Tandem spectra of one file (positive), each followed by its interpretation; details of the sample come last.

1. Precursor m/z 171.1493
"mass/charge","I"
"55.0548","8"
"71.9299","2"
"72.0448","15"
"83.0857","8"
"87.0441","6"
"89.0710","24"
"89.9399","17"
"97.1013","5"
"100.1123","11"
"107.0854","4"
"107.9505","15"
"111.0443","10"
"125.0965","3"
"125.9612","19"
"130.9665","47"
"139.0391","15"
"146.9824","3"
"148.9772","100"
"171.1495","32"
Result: Ion formula probably C9H19N2O+. Much of the strong signal is not assigned to this ion. RT = 0.1 min

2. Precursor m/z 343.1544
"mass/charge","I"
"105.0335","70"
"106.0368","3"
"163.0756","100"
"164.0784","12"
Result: [M+H]+ of C20H22O5; best candidate, uncertain: Di(propylene glycol) dibenzoate, CC(COCC(C)OC(=O)c1ccccc1)OC(=O)c1ccccc1. Class: Benzene and substituted derivatives. (p = 0.61). RT = 0.1 min.
Possible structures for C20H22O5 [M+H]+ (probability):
- Di(propylene glycol) dibenzoate, CC(COCC(C)OC(=O)c1ccccc1)OC(=O)c1ccccc1, p=0.61
- 2-(2-benzoyloxypropoxy)propyl benzoate, CC(COC(=O)c1ccccc1)OCC(C)OC(=O)c1ccccc1, p=0.11
- 3-(3-benzoyloxypropoxy)propyl benzoate, O=C(OCCCOCCCOC(=O)c1ccccc1)c1ccccc1, p=0.10
- 2-(1-benzoyloxypropan-2-yloxy)propyl benzoate, CC(COC(=O)c1ccccc1)OC(C)COC(=O)c1ccccc1, p=0.09
- none of these, p=0.09
Assigned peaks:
- 105.0335: C7H5O+
- 163.0756: C10H11O2+

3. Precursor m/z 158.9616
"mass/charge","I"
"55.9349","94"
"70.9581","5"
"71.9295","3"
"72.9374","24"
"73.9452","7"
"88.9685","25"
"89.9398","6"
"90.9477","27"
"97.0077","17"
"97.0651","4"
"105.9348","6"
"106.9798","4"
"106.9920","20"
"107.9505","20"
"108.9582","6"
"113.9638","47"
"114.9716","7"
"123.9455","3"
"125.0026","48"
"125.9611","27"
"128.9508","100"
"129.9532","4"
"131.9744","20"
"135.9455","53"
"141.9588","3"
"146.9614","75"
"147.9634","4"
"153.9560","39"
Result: Likely inorganic or metal-containing ion. (p = 0.80). RT = 0.1 min

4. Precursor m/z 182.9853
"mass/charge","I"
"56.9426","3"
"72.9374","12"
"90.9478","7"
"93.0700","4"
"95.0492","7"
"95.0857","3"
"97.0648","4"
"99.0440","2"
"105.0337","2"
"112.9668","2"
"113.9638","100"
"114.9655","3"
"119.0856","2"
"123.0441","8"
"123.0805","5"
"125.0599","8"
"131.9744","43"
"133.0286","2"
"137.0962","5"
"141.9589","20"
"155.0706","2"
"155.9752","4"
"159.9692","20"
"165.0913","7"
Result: Likely inorganic or metal-containing ion. (p = 0.80). RT = 0.1 min

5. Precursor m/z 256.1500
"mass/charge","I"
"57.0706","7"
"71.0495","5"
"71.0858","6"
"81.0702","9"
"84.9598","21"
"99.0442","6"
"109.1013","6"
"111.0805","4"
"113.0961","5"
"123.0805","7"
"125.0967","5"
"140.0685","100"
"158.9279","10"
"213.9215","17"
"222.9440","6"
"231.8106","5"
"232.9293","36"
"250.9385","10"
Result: By mass alone: 81.0702 C6H9+, 71.0858 C5H11+, 57.0706 C4H9+. No formula scored well. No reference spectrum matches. RT = 0.1 min

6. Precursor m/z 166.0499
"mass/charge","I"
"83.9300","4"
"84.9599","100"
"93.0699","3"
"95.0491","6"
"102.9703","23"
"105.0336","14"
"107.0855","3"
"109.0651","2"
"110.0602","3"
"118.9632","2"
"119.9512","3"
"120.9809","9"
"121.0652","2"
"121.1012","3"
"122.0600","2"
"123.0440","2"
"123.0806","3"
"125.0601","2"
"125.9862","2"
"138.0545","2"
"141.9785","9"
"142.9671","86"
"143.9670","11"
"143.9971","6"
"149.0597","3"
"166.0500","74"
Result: Ion formula probably C8H8NO3+. A better scan would help confirm this. Much of the strong signal is not assigned to this ion. RT = 0.1 min

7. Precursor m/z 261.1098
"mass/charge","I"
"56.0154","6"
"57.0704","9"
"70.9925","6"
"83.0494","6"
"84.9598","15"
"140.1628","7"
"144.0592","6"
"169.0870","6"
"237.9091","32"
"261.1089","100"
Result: The ion is C13H18NaO4+. Another ion of the same compound would help confirm this. RT = 0.1 min

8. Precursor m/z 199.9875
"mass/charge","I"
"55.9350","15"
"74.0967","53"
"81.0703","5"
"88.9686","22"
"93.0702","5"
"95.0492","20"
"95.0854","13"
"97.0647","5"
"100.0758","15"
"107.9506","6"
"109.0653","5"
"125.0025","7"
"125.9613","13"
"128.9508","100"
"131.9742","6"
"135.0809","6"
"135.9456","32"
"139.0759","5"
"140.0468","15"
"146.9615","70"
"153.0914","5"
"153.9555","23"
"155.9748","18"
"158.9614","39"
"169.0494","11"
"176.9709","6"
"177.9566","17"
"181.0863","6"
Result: Probably not a sample metabolite as such: iron adduct ion, FeC5H8N2O3+. (p = 0.95). RT = 0.1 min

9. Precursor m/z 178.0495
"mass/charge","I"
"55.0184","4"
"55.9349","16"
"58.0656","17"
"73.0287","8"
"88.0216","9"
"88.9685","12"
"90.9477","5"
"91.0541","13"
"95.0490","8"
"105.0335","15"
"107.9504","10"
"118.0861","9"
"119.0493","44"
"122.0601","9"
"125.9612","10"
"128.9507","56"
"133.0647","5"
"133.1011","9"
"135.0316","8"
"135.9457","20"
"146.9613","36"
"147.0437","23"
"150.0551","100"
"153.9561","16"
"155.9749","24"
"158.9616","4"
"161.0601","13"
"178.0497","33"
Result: Ion formula probably C9H8NO3+. RT = 0.2 min

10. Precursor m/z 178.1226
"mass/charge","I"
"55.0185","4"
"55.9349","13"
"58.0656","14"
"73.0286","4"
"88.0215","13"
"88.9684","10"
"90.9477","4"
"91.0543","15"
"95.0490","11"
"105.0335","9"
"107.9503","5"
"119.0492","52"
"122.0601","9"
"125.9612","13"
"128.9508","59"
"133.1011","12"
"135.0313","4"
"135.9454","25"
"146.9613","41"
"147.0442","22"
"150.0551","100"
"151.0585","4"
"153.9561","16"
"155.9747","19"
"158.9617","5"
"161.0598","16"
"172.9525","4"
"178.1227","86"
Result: Ion C11H16NO+, likely [M+H]+ of C11H15NO; structure open. Much of the strong signal is not assigned to this ion. RT = 0.2 min

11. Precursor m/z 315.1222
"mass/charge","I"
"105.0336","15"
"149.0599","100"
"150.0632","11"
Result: [M+H]+ of C18H18O5, probably Diethylene glycol dibenzoate, O=C(OCCOCCOC(=O)c1ccccc1)c1ccccc1. (p = 0.84). RT = 0.2 min.
Possible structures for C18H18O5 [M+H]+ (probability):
- Diethylene glycol dibenzoate, O=C(OCCOCCOC(=O)c1ccccc1)c1ccccc1, p=0.84
- none of these, p=0.16
Assigned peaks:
- 105.0336: C7H5O+ benzoyl
- 149.0599: C9H9O2+

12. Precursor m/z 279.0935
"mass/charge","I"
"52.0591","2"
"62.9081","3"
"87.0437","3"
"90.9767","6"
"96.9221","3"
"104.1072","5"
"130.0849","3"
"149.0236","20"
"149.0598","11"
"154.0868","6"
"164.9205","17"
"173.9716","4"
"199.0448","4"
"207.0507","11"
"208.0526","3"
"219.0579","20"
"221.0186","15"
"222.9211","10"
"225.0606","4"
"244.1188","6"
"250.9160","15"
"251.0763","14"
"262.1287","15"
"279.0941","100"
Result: The ion is C18H16OP+. A better scan would help confirm this. Much of the strong signal is not assigned to this ion. RT = 0.2 min

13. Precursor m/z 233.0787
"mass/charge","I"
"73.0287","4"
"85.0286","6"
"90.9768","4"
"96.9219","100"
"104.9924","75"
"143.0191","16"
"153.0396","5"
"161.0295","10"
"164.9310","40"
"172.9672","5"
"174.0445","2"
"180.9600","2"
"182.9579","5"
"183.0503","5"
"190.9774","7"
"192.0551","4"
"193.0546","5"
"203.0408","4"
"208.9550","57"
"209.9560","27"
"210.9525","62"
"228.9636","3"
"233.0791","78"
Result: Ion formula probably C11H14NaO4+. A better scan would help confirm this. Much of the strong signal is not assigned to this ion. RT = 0.2 min

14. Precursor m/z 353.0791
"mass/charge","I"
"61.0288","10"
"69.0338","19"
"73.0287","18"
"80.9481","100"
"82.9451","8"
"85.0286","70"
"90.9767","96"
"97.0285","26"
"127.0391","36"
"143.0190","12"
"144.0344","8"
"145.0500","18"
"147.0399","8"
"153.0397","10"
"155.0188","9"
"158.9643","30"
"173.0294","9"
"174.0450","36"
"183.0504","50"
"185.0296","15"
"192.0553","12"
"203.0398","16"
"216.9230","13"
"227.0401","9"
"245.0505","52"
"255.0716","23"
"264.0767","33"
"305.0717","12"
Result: By mass alone: 85.0286 C4H5O2+, 73.0287 C3H5O2+, 61.0288 C2H5O2+. No formula scored well. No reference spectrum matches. RT = 0.2 min

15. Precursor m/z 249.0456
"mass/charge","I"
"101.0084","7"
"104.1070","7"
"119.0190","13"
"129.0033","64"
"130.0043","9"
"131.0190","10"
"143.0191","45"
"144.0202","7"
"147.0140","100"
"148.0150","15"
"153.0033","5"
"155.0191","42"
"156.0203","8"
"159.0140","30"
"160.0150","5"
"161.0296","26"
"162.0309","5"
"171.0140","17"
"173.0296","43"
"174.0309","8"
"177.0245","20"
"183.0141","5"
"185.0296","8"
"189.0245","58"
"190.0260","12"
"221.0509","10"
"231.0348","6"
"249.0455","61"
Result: Mass differences fit CO to 221.0509, C2H4O2 to 189.0245. Tentative formulas, best first: C6H9N4O7+ (score 0.15, explains 84%). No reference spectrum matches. RT = 0.2 min

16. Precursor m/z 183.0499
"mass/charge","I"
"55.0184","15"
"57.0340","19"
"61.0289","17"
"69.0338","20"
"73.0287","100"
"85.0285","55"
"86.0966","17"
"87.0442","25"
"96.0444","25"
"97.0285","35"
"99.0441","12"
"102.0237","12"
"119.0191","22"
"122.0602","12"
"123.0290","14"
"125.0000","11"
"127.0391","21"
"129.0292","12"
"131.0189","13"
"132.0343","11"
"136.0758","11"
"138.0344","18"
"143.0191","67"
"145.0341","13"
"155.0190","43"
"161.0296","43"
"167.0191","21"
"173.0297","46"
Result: Mass differences fit C2H4 to 155.0190, C2H4O2 to 123.0290. By mass alone: 73.0287 C3H5O2+, 61.0289 C2H5O2+, 57.0340 C3H5O+, 55.0184 C3H3O+. No formula scored well. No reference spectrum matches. RT = 0.3 min

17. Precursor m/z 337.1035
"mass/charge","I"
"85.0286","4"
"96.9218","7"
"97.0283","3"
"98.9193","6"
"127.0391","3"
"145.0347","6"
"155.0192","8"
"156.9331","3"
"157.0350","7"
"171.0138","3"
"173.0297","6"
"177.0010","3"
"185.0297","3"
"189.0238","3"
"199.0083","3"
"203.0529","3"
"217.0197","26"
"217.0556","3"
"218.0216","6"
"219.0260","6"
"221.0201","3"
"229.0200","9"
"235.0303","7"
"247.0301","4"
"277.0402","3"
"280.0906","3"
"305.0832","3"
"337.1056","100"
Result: Ion formula probably C18H18NaO5+. A better scan would help confirm this. RT = 0.3 min

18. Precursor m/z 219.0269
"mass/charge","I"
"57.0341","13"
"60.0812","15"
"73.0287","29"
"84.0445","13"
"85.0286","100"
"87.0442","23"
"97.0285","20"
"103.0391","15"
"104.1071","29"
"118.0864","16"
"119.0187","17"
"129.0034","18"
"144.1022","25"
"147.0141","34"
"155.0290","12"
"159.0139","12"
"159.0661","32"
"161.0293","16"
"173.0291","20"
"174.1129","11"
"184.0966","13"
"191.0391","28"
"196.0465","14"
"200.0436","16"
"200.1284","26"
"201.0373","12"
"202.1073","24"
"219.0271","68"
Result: Ion formula probably C6H12KO6+. A better scan would help confirm this. RT = 0.3 min

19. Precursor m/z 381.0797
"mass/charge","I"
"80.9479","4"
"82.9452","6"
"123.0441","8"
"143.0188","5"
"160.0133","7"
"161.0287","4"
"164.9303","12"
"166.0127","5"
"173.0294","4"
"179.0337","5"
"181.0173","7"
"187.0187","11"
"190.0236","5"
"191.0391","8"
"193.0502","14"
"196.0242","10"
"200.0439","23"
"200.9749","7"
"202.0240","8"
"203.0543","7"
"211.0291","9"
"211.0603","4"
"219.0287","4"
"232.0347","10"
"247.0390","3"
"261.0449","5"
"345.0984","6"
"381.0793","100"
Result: Ion formula probably C12H22KO11+. A better scan would help confirm this. (p = 0.75). RT = 0.3 min.
Assigned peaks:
- 123.0441: C7H7O2+
- 143.0188: C2H7O7+
- 173.0294: C3H9O8+
- 179.0337: C9H7O4+
- 193.0502: C10H9O4+
- 203.0543: C8H11O6+
- 211.0603: C10H11O5+
- 261.0449: C6H13O11+
- 381.0793: precursor

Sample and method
Sample origin: Homo sapiens
Mass spectrometer: Q Exactive
Time: day 1
Material: oral cavity swab
Extract: ethanol-water (9:1)
Method: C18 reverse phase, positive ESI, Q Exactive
